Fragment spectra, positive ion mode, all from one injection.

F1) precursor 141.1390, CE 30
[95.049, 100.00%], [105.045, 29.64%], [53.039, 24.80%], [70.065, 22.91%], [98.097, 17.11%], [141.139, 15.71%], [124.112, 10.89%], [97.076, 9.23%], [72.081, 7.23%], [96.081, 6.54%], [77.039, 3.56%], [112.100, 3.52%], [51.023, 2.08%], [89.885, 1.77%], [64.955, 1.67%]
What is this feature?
Likely formula C8H16N2 ([M+H]+, ion C8H17N2+). Some main peaks are unassigned, so the spectrum may be mixed. The spectrum may be mixed. It comes off at 7.5 min.

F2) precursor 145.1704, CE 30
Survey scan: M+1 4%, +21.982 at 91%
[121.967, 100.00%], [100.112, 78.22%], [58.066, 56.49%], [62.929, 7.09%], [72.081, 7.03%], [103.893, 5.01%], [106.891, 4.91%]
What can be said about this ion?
Likely formula C8H20N2 ([M+H]+, ion C8H21N2+). It comes off at 7.5 min.
Peaks:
- m/z 100.112 C6H14N+ (C2H7N lost)
- m/z 72.081 C4H10N+ (C4H11N lost)
- m/z 58.066 C3H8N+ (C5H13N lost)
Ranked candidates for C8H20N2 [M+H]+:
- 12% 1-N,1-N,3-N,3-N-tetramethylbutane-1,3-diamine, CC(CCN(C)C)N(C)C
- 3% 1-N,3-N-diethylbutane-1,3-diamine, CCNCCC(C)NCC
- 85% none of these

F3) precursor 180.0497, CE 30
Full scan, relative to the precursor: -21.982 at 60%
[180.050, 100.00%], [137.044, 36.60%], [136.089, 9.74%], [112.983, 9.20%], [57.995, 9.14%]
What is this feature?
Likely formula C4H7N5O2 ([M+Na]+, ion C4H7N5NaO2+). This scan alone may not settle the call. It comes off at 7.5 min.

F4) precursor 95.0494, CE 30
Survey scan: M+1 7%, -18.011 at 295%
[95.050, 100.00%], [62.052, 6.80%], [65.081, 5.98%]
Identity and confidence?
The ion is C6H7O+. This scan alone may not settle the call. It comes off at 7.5 min.

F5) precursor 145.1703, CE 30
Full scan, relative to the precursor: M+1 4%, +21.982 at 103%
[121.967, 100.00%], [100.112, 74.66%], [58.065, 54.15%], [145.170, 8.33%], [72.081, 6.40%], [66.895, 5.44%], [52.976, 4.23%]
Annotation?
Likely formula C8H20N2 ([M+H]+, ion C8H21N2+). It comes off at 7.6 min.
Peaks:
- m/z 145.170 precursor
- m/z 100.112 C6H14N+ (C2H7N lost)
- m/z 72.081 C4H10N+ (C4H11N lost)
- m/z 58.065 C3H8N+ (C5H13N lost)
Ranked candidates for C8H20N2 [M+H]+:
- 12% 1-N,1-N,3-N,3-N-tetramethylbutane-1,3-diamine, CC(CCN(C)C)N(C)C
- 3% 1-N,3-N-diethylbutane-1,3-diamine, CCNCCC(C)NCC
- 85% none of these

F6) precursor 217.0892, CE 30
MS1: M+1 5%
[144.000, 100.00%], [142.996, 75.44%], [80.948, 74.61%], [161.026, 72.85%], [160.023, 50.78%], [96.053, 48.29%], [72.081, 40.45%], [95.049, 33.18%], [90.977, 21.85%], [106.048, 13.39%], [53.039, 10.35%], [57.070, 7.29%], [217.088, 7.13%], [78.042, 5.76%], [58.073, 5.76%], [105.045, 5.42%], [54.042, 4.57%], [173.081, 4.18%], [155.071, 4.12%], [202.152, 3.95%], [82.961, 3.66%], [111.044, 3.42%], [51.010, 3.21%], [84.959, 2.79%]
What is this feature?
Losses from the precursor: C4H8 to 161.026. By mass alone: 95.049 C6H7O+, 57.070 C4H9+, 53.039 C4H5+. It comes off at 7.6 min.

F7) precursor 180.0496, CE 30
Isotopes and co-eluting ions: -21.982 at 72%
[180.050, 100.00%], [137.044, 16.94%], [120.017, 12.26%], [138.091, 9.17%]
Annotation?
Likely formula C4H7N5O2 ([M+Na]+, ion C4H7N5NaO2+). It comes off at 7.6 min.
Peaks:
- m/z 180.050 precursor
- m/z 120.017 C3H3N3NaO+ (CH4N2O lost)

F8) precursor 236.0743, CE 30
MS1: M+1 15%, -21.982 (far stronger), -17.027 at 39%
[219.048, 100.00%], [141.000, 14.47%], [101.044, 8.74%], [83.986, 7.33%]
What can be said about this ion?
Tentative composition C12H14NO2S+. It comes off at 7.6 min.
Peaks:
- m/z 219.048 C12H11O2S+ (NH3 lost)
- m/z 141.000 C6H5O2S+ (C6H9N lost)

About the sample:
Sample origin: Homo sapiens
Mass spectrometer: Thermo Q Exactive Plus Orbitrap
Sample: method: HILIC, positive mode; material: jejunum lumen supernatant; time: time point 20; factor: Time point 20
Project: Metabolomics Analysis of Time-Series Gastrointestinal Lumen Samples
